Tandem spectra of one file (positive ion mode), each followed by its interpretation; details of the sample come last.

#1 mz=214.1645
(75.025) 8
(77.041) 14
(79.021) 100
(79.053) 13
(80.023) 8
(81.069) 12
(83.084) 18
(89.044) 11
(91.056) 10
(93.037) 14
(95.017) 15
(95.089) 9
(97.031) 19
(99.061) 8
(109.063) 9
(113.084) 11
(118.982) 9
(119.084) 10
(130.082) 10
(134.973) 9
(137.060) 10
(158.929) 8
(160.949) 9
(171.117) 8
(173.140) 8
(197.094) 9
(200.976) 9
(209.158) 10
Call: Unknown. Elutes at 157 s.

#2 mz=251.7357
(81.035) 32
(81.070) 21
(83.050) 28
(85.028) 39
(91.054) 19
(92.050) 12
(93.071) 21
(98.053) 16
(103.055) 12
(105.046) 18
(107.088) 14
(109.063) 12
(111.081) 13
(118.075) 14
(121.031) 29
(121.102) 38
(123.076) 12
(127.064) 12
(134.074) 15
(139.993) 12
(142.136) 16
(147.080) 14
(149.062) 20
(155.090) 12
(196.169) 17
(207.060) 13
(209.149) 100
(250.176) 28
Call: Unassigned. Elutes at 157 s.

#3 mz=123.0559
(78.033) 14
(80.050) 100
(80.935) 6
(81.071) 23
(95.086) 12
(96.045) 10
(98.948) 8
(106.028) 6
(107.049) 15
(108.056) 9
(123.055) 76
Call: Likely Nicotinamide, NC(=O)c1cccnc1 (C6H6N2O, [M+H]+). Likely class: Pyridines and derivatives. A better scan would help confirm this. Elutes at 159 s.
Peaks:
  78.033 C5H4N+ (loss of CH3NO)
  80.050 C5H6N+ (loss of HNCO)
  96.045 C5H6NO+ (loss of HCN)
  106.028 C6H4NO+ (loss of NH3)
  123.055 C6H7N2O+ (precursor)
Possible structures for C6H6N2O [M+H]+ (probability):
  Nicotinamide, NC(=O)c1cccnc1, p=0.86
  other, p=0.14

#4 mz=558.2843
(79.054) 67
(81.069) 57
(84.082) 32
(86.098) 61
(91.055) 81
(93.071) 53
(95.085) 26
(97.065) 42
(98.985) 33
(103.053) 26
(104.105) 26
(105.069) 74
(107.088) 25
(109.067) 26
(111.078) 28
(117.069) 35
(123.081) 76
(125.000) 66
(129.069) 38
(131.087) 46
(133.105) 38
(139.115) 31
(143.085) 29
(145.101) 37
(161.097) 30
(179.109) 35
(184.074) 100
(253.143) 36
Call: By mass alone: 93.071 C7H9+, 91.055 C7H7+, 86.098 C5H12N+, 84.082 C5H10N+. Elutes at 160 s.

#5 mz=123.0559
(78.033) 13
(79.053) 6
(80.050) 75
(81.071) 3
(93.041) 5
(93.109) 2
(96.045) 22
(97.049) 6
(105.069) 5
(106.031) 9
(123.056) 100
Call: Likely Nicotinamide, NC(=O)c1cccnc1 (C6H6N2O, [M+H]+). Likely class: Pyridines and derivatives. A better scan would help confirm this. Elutes at 161 s.
Peaks:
  78.033 C5H4N+ (loss of CH3NO)
  80.050 C5H6N+ (loss of HNCO)
  96.045 C5H6NO+ (loss of HCN)
  123.056 C6H7N2O+ (precursor)
Possible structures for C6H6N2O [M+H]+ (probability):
  Nicotinamide, NC(=O)c1cccnc1, p=0.84
  other, p=0.16

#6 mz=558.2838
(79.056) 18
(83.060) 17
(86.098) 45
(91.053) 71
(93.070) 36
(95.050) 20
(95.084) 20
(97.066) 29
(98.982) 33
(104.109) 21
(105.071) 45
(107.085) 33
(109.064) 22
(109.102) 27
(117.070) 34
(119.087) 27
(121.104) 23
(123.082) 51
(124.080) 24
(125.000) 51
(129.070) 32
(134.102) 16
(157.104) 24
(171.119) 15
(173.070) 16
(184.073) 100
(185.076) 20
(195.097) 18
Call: By mass alone: 123.082 C8H11O+, 109.102 C8H13+, 105.071 C8H9+, 104.109 C5H14NO+, 86.098 C5H12N+, 79.056 C6H7+. Elutes at 161 s.

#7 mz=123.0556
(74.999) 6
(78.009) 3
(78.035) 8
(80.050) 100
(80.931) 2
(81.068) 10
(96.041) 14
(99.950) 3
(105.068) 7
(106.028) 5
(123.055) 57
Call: Likely Nicotinamide, NC(=O)c1cccnc1 (C6H6N2O, [M+H]+). Likely class: Pyridines and derivatives. Elutes at 162 s.
Peaks:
  78.035 C5H4N+ (loss of CH3NO)
  80.050 C5H6N+ (loss of HNCO)
  106.028 C6H4NO+ (loss of NH3)
  123.055 C6H7N2O+ (precursor)
Possible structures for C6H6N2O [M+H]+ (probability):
  Nicotinamide, NC(=O)c1cccnc1, p=0.87
  other, p=0.13

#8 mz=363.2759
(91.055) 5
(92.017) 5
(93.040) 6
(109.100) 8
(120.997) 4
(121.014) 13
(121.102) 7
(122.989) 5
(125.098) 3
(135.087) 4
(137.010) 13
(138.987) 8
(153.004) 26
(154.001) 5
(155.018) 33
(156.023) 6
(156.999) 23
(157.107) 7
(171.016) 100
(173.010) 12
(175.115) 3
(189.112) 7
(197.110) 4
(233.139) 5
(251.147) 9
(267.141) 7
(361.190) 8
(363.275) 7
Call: By mass alone: 121.102 C9H13+, 91.055 C7H7+. Elutes at 162 s.

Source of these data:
Organism: Mus musculus
Instrument: maXis
Study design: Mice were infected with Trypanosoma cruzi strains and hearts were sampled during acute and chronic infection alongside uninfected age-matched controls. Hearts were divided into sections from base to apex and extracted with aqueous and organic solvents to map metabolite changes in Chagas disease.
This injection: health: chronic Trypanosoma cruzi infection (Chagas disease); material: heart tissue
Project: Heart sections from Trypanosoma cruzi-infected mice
